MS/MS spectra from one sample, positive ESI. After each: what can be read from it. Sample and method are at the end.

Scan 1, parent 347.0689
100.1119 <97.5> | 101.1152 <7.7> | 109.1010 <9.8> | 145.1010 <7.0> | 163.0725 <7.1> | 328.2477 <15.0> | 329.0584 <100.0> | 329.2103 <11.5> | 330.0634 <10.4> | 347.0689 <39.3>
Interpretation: The ion is C16H15N2O5S+. Another ion of the same compound would help confirm this. Retention 3.8 min.

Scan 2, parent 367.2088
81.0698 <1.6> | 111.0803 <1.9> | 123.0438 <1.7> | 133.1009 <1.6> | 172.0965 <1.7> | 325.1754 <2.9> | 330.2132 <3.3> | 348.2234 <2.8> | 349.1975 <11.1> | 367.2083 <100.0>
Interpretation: Tentative composition C18H32NaO6+. (p = 0.59). Retention 4.0 min.
Annotated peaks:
81.0698 = C6H9+
111.0803 = C7H11O+
123.0438 = C7H7O2+
133.1009 = C10H13+
349.1975 = C18H30NaO5+
367.2083 = C18H32NaO6+ (precursor)

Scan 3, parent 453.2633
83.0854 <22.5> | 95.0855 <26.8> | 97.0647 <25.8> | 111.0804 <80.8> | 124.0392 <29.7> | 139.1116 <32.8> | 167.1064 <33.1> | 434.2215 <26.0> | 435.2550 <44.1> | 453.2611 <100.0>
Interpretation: The ion is C28H37O5+. A better scan would help confirm this. (p = 0.94). Retention 4.1 min.
Annotated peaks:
83.0854 = C6H11+
95.0855 = C7H11+
97.0647 = C6H9O+
111.0804 = C7H11O+
139.1116 = C9H15O+
167.1064 = C10H15O2+
453.2611 = C28H37O5+ (precursor)

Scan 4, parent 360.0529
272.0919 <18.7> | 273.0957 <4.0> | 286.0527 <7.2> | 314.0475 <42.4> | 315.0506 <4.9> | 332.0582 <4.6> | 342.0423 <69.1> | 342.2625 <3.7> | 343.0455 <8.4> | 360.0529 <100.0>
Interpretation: Likely formula C17H13NO6S ([M+H]+, ion C17H14NO6S+). (p = 0.75). Retention 4.2 min.
Annotated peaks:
272.0919 = C15H14NO4+
286.0527 = C15H12NO3S+
314.0475 = C16H12NO4S+
332.0582 = C16H14NO5S+
342.0423 = C17H12NO5S+
360.0529 = C17H14NO6S+ (precursor)

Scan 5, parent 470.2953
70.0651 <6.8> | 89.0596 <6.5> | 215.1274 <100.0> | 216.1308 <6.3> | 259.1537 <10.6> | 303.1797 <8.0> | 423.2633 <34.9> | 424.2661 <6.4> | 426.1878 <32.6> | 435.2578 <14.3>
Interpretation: Likely formula C21H40O10 ([M+NH4]+, ion C21H44NO10+). A better scan would help confirm this. (p = 0.91). Retention 4.2 min.
Annotated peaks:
89.0596 = C4H9O2+
215.1274 = C11H19O4+
435.2578 = C21H39O9+
Candidates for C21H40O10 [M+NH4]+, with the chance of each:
O=C(O)CCCCCCCC(=O)OCCOCCOCCOCCOCCOCCO (in silico) 0.19
none of these 0.81

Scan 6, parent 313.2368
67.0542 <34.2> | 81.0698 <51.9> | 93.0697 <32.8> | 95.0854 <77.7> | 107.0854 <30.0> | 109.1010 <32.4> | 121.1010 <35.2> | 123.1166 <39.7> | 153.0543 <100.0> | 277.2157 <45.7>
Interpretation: Likely formula C18H32O4 ([M+H]+, ion C18H33O4+). (p = 0.85). Retention 4.2 min.
Annotated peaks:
67.0542 = C5H7+
81.0698 = C6H9+
93.0697 = C7H9+
95.0854 = C7H11+
107.0854 = C8H11+
109.1010 = C8H13+
123.1166 = C9H15+
153.0543 = C8H9O3+
277.2157 = C18H29O2+

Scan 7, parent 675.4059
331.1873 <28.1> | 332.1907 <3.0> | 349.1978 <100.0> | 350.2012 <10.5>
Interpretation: Tentative composition C36H60NaO10+. (p = 0.73). Retention 4.2 min.
Annotated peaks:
331.1873 = C18H28NaO4+
349.1978 = C18H30NaO5+

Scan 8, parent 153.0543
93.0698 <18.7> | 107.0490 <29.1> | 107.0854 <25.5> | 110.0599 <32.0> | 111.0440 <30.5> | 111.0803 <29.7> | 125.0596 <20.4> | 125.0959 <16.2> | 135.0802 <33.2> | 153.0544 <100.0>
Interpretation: The ion is C8H9O3+. (p = 1.00). Retention 4.2 min.
Annotated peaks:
107.0490 = C7H7O+
111.0440 = C6H7O2+
125.0596 = C7H9O2+
153.0544 = C8H9O3+ (precursor)

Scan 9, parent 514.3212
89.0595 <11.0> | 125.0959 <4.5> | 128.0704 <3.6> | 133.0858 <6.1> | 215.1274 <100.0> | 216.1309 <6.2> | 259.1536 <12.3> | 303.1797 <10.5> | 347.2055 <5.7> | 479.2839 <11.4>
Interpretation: Likely formula C23H44O11 ([M+NH4]+, ion C23H48NO11+). (p = 0.87). Retention 4.2 min.
Annotated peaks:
89.0595 = C4H9O2+
125.0959 = C8H13O+
133.0858 = C6H13O3+
215.1274 = C11H19O4+
259.1536 = C13H23O5+
479.2839 = C23H43O10+
Candidates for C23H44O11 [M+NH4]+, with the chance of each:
O=C(O)CCCCCCCC(=O)OCCOCCOCCOCCOCCOCCOCCO (in silico) 0.15
O=C(CCCCCCCC(=O)OCCOCCOCCOCCO)OCCOCCOCCO (in silico) 0.07
none of these 0.78

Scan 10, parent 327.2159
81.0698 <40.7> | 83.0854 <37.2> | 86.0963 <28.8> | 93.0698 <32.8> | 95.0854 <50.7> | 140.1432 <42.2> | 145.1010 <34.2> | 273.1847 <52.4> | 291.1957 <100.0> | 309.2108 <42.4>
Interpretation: Precursor loses 2 H2O to 291.1957, 3 H2O to 273.1847. Fragments with one fitting formula: 140.1432 C9H18N+, 95.0854 C7H11+, 93.0698 C7H9+, 86.0963 C5H12N+, 83.0854 C6H11+, 81.0698 C6H9+. Commonly read as 86.0963 (leucine or isoleucine immonium), though other structures fit. Retention 4.2 min.

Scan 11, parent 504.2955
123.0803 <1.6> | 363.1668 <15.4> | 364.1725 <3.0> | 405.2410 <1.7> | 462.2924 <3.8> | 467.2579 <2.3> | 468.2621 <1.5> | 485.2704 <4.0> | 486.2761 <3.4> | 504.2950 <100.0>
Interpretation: Fragments with one fitting formula: 123.0803 C8H11O+. Formula candidates: C28H42NO7+, score 0.17. Retention 4.3 min.

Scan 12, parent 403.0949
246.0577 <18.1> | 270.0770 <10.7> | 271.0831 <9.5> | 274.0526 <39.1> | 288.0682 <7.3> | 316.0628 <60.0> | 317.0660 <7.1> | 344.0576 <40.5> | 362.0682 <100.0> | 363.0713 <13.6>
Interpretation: Likely iron adduct ion: FeC18H23N2O5+. (p = 0.60). Retention 4.4 min.

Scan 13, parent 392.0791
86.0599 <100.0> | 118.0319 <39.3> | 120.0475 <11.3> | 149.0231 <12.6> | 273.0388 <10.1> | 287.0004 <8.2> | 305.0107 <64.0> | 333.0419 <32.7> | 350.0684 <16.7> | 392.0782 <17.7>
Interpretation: Likely formula C18H17NO7S ([M+H]+, ion C18H18NO7S+). (p = 0.77). Retention 4.5 min.
Annotated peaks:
86.0599 = C4H8NO+
118.0319 = C4H8NOS+
120.0475 = C4H10NOS+
149.0231 = C8H5O3+
273.0388 = C14H9O6+
305.0107 = C14H9O6S+
333.0419 = C16H13O6S+
350.0684 = C16H16NO6S+
392.0782 = C18H18NO7S+ (precursor)

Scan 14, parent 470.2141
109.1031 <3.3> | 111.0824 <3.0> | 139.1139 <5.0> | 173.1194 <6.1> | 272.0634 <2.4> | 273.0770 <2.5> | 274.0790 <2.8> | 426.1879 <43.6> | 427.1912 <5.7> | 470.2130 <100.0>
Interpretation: Tentative composition C24H33NNaO7+. (p = 0.65). Retention 4.5 min.
Annotated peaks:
173.1194 = C12H15N+•
426.1879 = C22H29NNaO6+
470.2130 = C24H33NNaO7+ (precursor)

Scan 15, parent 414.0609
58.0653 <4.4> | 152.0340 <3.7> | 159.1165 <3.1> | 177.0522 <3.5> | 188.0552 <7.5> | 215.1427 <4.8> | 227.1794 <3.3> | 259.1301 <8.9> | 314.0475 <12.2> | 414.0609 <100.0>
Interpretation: Likely formula C18H17NO7S ([M+Na]+, ion C18H17NNaO7S+). Another ion of the same compound would help confirm this. (p = 0.72). Retention 4.5 min.
Annotated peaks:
58.0653 = C3H8N+
152.0340 = C7H6NO3+
159.1165 = C12H15+
177.0522 = C8H10NaO3+
188.0552 = C7H10NO5+
314.0475 = C16H12NO4S+
414.0609 = C18H17NNaO7S+ (precursor)

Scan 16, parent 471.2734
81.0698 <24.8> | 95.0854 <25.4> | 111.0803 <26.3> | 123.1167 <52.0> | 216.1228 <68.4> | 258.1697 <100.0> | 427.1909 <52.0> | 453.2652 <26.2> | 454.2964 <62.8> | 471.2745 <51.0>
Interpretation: Fragments with one fitting formula: 123.1167 C9H15+, 111.0803 C7H11O+, 95.0854 C7H11+, 81.0698 C6H9+. Retention 4.5 min.

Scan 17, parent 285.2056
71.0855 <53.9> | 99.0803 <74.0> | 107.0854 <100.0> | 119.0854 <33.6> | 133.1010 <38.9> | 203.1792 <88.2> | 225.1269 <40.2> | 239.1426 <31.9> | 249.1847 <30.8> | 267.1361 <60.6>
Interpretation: Likely formula C16H28O4 ([M+H]+, ion C16H29O4+). (p = 0.77). Retention 4.5 min.
Annotated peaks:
71.0855 = C5H11+
99.0803 = C6H11O+
107.0854 = C8H11+
119.0854 = C9H11+
133.1010 = C10H13+
203.1792 = C15H23+
249.1847 = C16H25O2+

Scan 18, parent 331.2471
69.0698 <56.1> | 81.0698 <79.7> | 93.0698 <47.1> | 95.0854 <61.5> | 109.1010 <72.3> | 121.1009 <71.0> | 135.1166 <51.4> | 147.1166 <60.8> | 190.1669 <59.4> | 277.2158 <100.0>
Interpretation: Tentative composition C18H35O5+. (p = 0.83). Retention 4.5 min.
Annotated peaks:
69.0698 = C5H9+
81.0698 = C6H9+
93.0698 = C7H9+
95.0854 = C7H11+
109.1010 = C8H13+
135.1166 = C10H15+
147.1166 = C11H15+
277.2158 = C18H29O2+

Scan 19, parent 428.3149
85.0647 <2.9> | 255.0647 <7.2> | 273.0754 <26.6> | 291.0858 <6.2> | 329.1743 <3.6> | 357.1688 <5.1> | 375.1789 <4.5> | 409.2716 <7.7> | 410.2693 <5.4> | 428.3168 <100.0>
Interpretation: Tentative composition C27H42NO3+. Retention 4.6 min.

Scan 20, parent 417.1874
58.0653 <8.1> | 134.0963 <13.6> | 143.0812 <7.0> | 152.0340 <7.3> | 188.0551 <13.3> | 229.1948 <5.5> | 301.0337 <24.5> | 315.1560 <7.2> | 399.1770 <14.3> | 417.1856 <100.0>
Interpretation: Tentative composition C21H30NaO7+. A better scan would help confirm this. Retention 4.7 min.

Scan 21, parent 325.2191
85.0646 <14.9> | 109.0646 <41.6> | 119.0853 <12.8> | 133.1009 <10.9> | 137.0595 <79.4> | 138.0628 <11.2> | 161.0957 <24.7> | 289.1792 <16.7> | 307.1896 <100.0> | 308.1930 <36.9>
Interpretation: Fragments with one fitting formula: 133.1009 C10H13+, 119.0853 C9H11+, 109.0646 C7H9O+, 85.0646 C5H9O+. Retention 4.8 min.

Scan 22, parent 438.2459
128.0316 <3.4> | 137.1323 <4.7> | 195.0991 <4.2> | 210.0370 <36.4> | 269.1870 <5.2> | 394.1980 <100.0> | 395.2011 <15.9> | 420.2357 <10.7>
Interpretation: Tentative composition C21H37NNaO7+. A better scan would help confirm this. Retention 4.9 min.

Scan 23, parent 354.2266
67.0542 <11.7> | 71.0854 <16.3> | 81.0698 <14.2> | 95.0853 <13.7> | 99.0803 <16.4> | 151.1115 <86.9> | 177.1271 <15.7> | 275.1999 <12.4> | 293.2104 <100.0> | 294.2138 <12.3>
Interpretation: Tentative composition C19H32NO5+. (p = 0.77). Retention 4.9 min.
Annotated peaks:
67.0542 = C5H7+
71.0854 = C5H11+
81.0698 = C6H9+
95.0853 = C7H11+
99.0803 = C6H11O+
151.1115 = C10H15O+
177.1271 = C12H17O+
275.1999 = C18H27O2+
293.2104 = C18H29O3+

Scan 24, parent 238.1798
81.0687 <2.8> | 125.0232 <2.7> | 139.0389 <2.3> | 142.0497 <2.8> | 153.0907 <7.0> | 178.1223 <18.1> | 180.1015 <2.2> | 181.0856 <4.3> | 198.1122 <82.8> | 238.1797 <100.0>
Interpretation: The ion is C14H24NO2+. A better scan would help confirm this. Retention 5.0 min.

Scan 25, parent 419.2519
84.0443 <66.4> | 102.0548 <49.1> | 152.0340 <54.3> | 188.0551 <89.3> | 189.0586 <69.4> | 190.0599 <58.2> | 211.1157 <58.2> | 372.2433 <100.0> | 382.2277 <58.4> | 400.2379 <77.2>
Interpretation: Fragments with one fitting formula: 102.0548 C4H8NO2+, 84.0443 C4H6NO+. Commonly read as 84.0443 (glutamate or glutamine fragment), though other structures fit. Retention 5.0 min.

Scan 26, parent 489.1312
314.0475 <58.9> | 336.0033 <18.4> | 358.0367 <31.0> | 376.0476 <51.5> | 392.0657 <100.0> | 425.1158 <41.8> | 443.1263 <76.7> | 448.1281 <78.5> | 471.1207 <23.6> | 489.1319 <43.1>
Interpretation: Precursor loses H2O to 471.1207, CH2O2 to 443.1263, CH2O2 + H2O to 425.1158. Formula candidates: C26H22ClN4O4+, score 0.16. Retention 5.1 min.

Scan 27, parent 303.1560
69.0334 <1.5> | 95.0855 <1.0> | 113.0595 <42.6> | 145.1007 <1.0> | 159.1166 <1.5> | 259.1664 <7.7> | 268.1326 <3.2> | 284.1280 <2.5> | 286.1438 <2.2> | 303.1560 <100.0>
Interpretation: Likely formula C16H24O4 ([M+Na]+, ion C16H24NaO4+). (p = 0.85). Retention 5.1 min.
Annotated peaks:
113.0595 = C6H9O2+
259.1664 = C15H24NaO2+
303.1560 = C16H24NaO4+ (precursor)

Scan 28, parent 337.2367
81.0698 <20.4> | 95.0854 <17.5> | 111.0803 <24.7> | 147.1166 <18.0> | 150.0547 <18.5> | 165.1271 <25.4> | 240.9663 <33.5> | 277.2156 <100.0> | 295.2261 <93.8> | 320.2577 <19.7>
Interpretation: Likely formula C20H32O4 ([M+H]+, ion C20H33O4+). A better scan would help confirm this. (p = 0.78). Retention 5.2 min.
Annotated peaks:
81.0698 = C6H9+
95.0854 = C7H11+
111.0803 = C7H11O+
147.1166 = C11H15+
165.1271 = C11H17O+
277.2156 = C18H29O2+
295.2261 = C18H31O3+

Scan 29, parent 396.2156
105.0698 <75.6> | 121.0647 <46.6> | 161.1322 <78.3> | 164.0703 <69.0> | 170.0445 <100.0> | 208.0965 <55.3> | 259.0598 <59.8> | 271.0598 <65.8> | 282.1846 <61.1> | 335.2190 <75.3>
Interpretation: Tentative composition C24H30NO4+. (p = 0.63). Retention 5.2 min.
Annotated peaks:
105.0698 = C8H9+
121.0647 = C8H9O+
161.1322 = C12H17+
164.0703 = C9H10NO2+
170.0445 = C7H8NO4+
208.0965 = C11H14NO3+
282.1846 = C19H24NO+

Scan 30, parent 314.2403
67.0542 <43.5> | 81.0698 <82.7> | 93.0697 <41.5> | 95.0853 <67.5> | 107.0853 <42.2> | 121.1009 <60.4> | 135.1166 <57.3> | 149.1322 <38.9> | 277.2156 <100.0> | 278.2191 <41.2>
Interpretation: Tentative composition C18H33O4+. The selected precursor is its M+1 isotope peak. (p = 0.76). Retention 5.2 min.

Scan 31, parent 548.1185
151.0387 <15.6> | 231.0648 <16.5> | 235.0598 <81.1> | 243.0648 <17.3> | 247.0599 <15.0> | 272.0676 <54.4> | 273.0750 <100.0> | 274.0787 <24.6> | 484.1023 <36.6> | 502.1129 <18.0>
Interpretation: Precursor loses CH2O2 to 502.1129, CH2O2 + H2O to 484.1023. Formula candidates: C23H27NNaO11S+, score 0.22; C16H26N3O18+, score 0.20. Retention 5.2 min.

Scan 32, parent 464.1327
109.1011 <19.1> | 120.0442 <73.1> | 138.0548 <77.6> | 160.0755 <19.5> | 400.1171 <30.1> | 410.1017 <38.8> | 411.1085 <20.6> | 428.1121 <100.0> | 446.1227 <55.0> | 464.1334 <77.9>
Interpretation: Tentative composition C25H22NO8+. (p = 0.83). Retention 5.3 min.
Annotated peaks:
109.1011 = C8H13+
120.0442 = C7H6NO+
138.0548 = C7H8NO2+
160.0755 = C10H10NO+
400.1171 = C24H18NO5+
410.1017 = C25H16NO5+
411.1085 = C25H17NO5+•
428.1121 = C25H18NO6+
446.1227 = C25H20NO7+
464.1334 = C25H22NO8+ (precursor)

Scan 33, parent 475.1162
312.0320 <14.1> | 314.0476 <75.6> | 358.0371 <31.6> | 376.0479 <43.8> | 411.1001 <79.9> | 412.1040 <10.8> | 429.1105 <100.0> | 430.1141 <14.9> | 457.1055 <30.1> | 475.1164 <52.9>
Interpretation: Precursor loses H2O to 457.1055, CH2O2 to 429.1105, CH2O2 + H2O to 411.1001. Retention 5.3 min.

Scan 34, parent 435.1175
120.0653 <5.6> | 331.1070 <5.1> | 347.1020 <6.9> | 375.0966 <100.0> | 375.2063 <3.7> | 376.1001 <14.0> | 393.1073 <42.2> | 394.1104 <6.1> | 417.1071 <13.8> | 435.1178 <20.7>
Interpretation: Precursor loses H2O to 417.1071, C2H2O to 393.1073, C2H4O2 to 375.0966. Formula candidates: C23H19N2O7+, score 0.77. The first would be C23H18N2O7 as [M+H]+. Under C23H19N2O7+: peaks explained: 417.1071 C23H17N2O6+, 393.1073 C21H17N2O6+, 375.0966 C21H15N2O5+, 347.1020 C20H15N2O4+, 331.1070 C20H15N2O3+. Retention 5.4 min.

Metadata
Organism: Alternaria
Instrument: Q Exactive
Study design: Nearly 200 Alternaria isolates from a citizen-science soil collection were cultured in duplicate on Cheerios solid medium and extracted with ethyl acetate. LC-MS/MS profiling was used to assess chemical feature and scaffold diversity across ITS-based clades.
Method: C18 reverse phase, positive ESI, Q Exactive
Extract: ethyl acetate
Material: fungal culture extract
Time: 3 weeks
Title: Chemical and Genetic Fungal Diversity
